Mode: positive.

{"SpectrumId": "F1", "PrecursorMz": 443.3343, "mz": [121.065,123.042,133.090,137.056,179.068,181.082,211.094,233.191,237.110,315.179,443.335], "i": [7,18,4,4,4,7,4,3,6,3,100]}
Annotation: Small ions: 121.065 C8H9O+. Tentative formulas, best first: C23H48NaO6+ 0.16. Retention time: 724 s.

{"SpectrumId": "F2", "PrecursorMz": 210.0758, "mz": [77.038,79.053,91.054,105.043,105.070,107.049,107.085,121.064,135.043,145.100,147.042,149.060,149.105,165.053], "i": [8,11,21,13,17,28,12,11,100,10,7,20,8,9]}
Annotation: Ion C10H12NO4+, likely [M+H]+ of C10H11NO4; structure open. Retention time: 188 s.
Annotated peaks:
  165.053 C9H9O3+
  149.060 C9H9O2+
  135.043 C8H7O2+
  121.064 C8H9O+
  107.085 C8H11+
  107.049 C7H7O+
  105.070 C8H9+
  91.054 C7H7+
  77.038 C6H5+

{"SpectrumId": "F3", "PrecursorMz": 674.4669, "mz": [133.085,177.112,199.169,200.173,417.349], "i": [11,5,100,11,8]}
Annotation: [M+NH4]+ of C32H64O13, probably CCCCCCCCCC(=O)OCCOCCOCCOCCOCCOCCOCCOCCOCCOCCOCCO. Likely class: Fatty Acyls. Retention time: 372 s.
Candidates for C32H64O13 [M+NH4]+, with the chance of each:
  0.75 CCCCCCCCCC(=O)OCCOCCOCCOCCOCCOCCOCCOCCOCCOCCOCCO
  0.25 none of these
Annotated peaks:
  199.169 C12H23O2+ (*CCOC(=O)CCCCCCCCC)
  177.112 C8H17O4+ (*CCOCCOCCOCCO)
  133.085 C6H13O3+ (*CCOCCOCCO)

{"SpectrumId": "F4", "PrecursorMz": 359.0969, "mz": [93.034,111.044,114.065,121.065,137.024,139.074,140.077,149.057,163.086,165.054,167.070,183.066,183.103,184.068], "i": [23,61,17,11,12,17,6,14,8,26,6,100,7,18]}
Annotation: Composition C15H19O10+; not identified further. Another ion of the same compound would help confirm this. Retention time: 120 s.

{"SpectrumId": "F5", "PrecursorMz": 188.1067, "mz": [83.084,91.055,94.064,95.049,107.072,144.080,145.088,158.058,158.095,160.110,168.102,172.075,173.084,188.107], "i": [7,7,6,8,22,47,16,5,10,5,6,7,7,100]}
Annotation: Ion formula probably C12H14NO+. The call may need more than this one scan. Retention time: 136 s.
Annotated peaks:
  188.107 C12H14NO+ precursor
  172.075 C11H10NO+
  145.088 C10H11N+•
  144.080 C10H10N+
  95.049 C6H7O+
  94.064 C6H8N+
  91.055 C7H7+
  83.084 C6H11+

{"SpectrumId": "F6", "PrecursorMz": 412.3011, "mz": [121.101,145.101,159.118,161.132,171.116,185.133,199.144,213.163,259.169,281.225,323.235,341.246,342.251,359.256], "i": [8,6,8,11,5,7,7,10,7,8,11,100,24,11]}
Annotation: Small ions: 171.116 C13H15+, 161.132 C12H17+, 145.101 C11H13+, 121.101 C9H13+. Retention time: 288 s.

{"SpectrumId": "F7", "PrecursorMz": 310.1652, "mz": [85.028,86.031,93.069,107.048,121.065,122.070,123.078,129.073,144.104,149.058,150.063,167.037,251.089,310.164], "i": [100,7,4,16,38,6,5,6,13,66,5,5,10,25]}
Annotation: Ion formula probably C16H24NO5+. A better scan would help confirm this. Retention time: 141 s.
Annotated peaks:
  310.164 C16H24NO5+ precursor
  121.065 C8H9O+
  107.048 C7H7O+
  93.069 C7H9+
  85.028 C4H5O2+

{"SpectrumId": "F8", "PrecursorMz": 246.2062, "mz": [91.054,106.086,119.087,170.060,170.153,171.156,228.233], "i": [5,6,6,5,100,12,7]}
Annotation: Ion C13H28NO3+, likely [M+H]+ of C13H27NO3; structure open. Retention time: 269 s.
Annotated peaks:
  170.153 C10H20NO+
  106.086 C4H12NO2+
  91.054 C7H7+

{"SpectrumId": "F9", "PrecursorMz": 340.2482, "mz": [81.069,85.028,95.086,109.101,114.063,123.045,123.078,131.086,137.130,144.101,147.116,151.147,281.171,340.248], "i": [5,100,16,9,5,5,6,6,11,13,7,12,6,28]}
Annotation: Composition C19H34NO4+; not identified further. Likely class: Fatty Acyls. Retention time: 296 s.
Annotated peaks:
  340.248 C19H34NO4+ precursor
  151.147 C11H19+
  147.116 C11H15+
  144.101 C7H14NO2+
  131.086 C10H11+
  109.101 C8H13+
  95.086 C7H11+
  85.028 C4H5O2+
  81.069 C6H9+

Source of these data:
Organism or sample type: Homo sapiens
MS platform: maXis
Treatment: flash freeze
Material: urine
Data set: Urine Storage Study 5.16.22
Tags: Human, Urine, Metabolomics, Storage Study
